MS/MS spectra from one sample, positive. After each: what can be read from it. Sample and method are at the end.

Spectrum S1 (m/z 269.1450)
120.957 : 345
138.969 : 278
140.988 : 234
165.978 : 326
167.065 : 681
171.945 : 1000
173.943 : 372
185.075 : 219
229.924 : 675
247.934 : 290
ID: Not annotated. Elutes at 103 s.

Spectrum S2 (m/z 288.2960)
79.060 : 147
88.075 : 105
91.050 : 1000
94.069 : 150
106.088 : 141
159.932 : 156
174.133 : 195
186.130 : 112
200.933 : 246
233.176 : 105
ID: Not annotated. Elutes at 289 s.

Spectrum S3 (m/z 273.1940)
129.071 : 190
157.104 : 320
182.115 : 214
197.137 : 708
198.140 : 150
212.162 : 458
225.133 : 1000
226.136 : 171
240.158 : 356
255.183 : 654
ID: Losses from the precursor: H2O to 255.183. Elutes at 392 s.

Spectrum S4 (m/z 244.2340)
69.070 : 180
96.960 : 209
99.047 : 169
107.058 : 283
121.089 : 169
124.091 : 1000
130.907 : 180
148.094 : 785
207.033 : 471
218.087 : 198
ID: Unknown. Elutes at 308 s.

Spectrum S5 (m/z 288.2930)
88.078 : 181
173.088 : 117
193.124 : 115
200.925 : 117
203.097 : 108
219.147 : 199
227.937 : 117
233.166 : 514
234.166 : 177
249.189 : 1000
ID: No annotation. Elutes at 294 s.

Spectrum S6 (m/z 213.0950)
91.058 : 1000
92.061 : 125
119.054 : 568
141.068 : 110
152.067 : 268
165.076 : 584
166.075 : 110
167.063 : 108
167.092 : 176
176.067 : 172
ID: Unassigned. Elutes at 121 s.

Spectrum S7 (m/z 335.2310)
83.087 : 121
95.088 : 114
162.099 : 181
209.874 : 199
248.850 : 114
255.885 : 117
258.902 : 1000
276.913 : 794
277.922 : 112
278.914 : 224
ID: Low-mass fragments fit 83.087 C6H11+. Elutes at 243 s.

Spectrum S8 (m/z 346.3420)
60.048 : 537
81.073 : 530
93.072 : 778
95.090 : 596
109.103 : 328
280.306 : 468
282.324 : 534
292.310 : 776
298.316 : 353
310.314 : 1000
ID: Losses from the precursor: 3 H2O to 292.310, CH2O2 + H2O to 282.324. Elutes at 86 s.

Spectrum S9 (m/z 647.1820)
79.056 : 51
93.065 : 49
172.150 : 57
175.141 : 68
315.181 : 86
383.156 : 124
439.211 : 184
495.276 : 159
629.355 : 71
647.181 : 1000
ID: No confident match or formula. Elutes at 839 s.

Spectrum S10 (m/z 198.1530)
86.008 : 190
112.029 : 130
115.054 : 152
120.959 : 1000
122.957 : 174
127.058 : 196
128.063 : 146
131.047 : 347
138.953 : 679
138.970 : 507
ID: Not annotated. Elutes at 74 s.

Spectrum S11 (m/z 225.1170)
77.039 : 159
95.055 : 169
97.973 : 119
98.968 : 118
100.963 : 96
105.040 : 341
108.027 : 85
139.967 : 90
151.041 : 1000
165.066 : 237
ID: Low-mass fragments fit 77.039 C6H5+. Elutes at 274 s.

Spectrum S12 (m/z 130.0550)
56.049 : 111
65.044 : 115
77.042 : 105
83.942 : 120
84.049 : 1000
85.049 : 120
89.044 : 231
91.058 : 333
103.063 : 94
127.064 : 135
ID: Losses from the precursor: CH2O2 to 84.049. Elutes at 69 s.

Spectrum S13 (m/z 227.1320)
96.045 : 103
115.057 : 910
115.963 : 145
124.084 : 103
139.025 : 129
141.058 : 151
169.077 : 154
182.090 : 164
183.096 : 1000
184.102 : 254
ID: Not annotated. Elutes at 107 s.

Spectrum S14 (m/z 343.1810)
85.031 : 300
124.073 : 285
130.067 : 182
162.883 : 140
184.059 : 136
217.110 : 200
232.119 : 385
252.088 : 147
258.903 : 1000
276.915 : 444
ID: Unassigned. Elutes at 79 s.

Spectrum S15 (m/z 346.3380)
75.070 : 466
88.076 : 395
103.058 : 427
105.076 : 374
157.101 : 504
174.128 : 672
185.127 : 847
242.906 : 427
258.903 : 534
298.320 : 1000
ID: Low-mass fragments fit 88.076 C4H10NO+. Elutes at 94 s.

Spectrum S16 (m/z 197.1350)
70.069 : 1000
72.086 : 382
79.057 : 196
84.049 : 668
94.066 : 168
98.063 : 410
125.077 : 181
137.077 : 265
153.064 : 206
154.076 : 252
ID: Unknown. Elutes at 58 s.

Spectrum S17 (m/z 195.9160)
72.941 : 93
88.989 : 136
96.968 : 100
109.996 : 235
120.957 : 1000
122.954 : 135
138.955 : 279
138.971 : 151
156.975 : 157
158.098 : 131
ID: Unassigned. Elutes at 81 s.

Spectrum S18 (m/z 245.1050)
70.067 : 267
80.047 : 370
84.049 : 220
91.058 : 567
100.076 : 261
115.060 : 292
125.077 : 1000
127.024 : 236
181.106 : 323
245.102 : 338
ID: No confident match or formula. Elutes at 48 s.

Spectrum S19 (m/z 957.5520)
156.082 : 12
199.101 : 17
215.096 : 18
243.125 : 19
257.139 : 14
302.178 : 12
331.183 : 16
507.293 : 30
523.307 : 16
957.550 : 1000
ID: Low-mass fragments fit 156.082 C11H10N+. Elutes at 467 s.

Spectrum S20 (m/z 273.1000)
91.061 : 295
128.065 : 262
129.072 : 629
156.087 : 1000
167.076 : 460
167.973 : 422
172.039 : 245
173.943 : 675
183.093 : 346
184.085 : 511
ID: No annotation. Elutes at 111 s.

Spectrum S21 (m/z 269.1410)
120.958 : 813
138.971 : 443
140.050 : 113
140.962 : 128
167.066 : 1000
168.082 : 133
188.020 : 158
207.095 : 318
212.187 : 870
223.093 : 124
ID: Unknown. Elutes at 102 s.

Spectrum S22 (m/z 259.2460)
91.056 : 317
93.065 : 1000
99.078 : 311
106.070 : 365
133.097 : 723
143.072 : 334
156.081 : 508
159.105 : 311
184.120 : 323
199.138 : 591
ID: No annotation. Elutes at 402 s.

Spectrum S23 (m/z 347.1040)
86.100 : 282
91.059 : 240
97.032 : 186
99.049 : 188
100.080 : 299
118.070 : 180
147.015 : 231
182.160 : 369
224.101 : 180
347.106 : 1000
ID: Unassigned. Elutes at 44 s.

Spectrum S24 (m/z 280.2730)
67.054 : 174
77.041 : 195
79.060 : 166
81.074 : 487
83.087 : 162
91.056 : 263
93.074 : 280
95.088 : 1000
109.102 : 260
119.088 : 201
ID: Unknown. Elutes at 479 s.

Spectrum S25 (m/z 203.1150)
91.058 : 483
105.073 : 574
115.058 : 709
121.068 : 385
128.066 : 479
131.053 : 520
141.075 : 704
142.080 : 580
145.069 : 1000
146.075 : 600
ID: Not annotated. Elutes at 165 s.

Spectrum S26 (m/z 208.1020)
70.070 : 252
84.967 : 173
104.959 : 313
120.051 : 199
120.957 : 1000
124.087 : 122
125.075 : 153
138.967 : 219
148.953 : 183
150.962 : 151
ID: No annotation. Elutes at 73 s.

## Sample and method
Organism: Rhizoctonia solani
Acquired on: Xevo G2 Q-Tof
Preparation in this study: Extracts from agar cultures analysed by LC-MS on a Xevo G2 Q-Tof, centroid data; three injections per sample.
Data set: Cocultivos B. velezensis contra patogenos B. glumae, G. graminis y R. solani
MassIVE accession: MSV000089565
